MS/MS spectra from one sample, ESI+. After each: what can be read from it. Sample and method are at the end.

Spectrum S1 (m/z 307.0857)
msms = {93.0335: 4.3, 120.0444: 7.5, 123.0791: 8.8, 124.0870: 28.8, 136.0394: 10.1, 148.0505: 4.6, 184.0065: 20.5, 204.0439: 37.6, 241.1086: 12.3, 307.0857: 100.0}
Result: [M+H]+ of C13H14N4O3S, probably Cc1cc(C)nc(NS(=O)(=O)c2ccc(NC=O)cc2)n1. Class: Benzene and substituted derivatives. Confidence 0.73. RT = 2.0 min.
Candidates for C13H14N4O3S [M+H]+, with the chance of each: Cc1cc(C)nc(NS(=O)(=O)c2ccc(NC=O)cc2)n1 0.73; none of these 0.27

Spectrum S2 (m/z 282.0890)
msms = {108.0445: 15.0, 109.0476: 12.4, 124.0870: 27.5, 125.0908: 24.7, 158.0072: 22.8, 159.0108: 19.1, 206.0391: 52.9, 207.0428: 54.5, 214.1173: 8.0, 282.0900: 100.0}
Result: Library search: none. Formula: undetermined. Fragments with one fitting formula: 124.0870 C6H10N3+, 108.0445 C6H6NO+. RT = 2.0 min

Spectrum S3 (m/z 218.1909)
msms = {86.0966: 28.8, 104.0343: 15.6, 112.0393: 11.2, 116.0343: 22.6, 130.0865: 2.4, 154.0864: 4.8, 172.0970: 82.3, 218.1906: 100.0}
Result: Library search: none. Formula: undetermined. Fragments with one fitting formula: 86.0966 C5H12N+. Possible markers: 86.0966 (leucine or isoleucine immonium). RT = 1.9 min

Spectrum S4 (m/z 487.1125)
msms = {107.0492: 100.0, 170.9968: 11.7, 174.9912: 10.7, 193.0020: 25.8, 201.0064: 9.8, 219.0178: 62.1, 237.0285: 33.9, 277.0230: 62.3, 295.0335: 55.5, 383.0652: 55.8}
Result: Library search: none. Candidate ion formulas, none certain: C20H24ClN2O10+, score 0.12; C18H23N4O10S+, score 0.10. Fragments with one fitting formula: 107.0492 C7H7O+. RT = 1.5 min

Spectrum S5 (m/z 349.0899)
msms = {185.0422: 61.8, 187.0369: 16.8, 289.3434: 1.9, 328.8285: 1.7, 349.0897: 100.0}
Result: Tentatively Coumaroyl Hexoside, O=C(C=Cc1ccc(O)cc1)OC1OC(CO)C(O)C(O)C1O or a related isomer (C15H18O8, [M+Na]+). Confidence 0.61. RT = 1.7 min.
Candidates for C15H18O8 [M+Na]+, with the chance of each: Coumaroyl Hexoside, O=C(C=Cc1ccc(O)cc1)OC1OC(CO)C(O)C(O)C1O 0.11; O=C(C=Cc1ccccc1O)OC1OC(CO)C(O)C(O)C1O 0.04; none of these 0.85

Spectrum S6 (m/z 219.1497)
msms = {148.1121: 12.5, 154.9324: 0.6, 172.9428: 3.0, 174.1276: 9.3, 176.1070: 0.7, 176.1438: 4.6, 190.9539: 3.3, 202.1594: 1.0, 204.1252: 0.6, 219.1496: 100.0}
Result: C13H19N2O+; most likely C13H18N2O as [M+H]+. No structure assigned. Confidence 0.71. RT = 1.7 min

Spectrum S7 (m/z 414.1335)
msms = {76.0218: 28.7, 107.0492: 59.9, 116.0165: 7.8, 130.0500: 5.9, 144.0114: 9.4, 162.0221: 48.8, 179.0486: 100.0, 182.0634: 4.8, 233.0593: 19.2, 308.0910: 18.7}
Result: Tentatively S-(4-Hydroxybenzyl)glutathione, NC(CCC(=O)NC(CSCc1ccc(O)cc1)C(=O)NCC(=O)O)C(=O)O or a related isomer (C17H23N3O7S, [M+H]+). Class: Carboxylic acids and derivatives. Confidence 0.65. RT = 1.6 min.
Candidates for C17H23N3O7S [M+H]+, with the chance of each: S-(4-Hydroxybenzyl)glutathione, NC(CCC(=O)NC(CSCc1ccc(O)cc1)C(=O)NCC(=O)O)C(=O)O 0.17; NC(CCC(=O)NC(CSCc1ccccc1O)C(=O)NCC(=O)O)C(=O)O 0.03; none of these 0.80

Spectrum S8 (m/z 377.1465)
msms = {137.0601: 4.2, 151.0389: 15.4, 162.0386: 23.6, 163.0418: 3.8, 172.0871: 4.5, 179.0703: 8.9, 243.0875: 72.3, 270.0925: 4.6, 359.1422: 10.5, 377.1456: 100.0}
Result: [M+H]+ of C17H20N4O6; best candidate, uncertain: Riboflavin, Cc1cc2nc3c(=O)[nH]c(=O)nc-3n(CC(O)C(O)C(O)CO)c2cc1C. Class: Pteridines and derivatives. Confidence 0.65. RT = 2.0 min.
Candidates for C17H20N4O6 [M+H]+, with the chance of each: Riboflavin, Cc1cc2nc3c(=O)[nH]c(=O)nc-3n(CC(O)C(O)C(O)CO)c2cc1C 0.65; Cc1cc2nc(-c3nnco3)c(=O)n(CC(O)C(O)C(O)CO)c2cc1C 0.09; Cc1cc2nc3[nH]c(=O)n(CC(O)C(O)C(O)CO)c(=O)c3nc2cc1C 0.05; Cc1cccc2c1nc1c(=O)n(C)c(=O)nc-1n2CC(O)C(O)C(O)CO 0.03; none of these 0.18

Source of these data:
Source: Cucumis melo
Mass spectrometer: Q Exactive
Sample: material: root; treatment: Pseudomonas 3610
Project: bacterized plants
Repository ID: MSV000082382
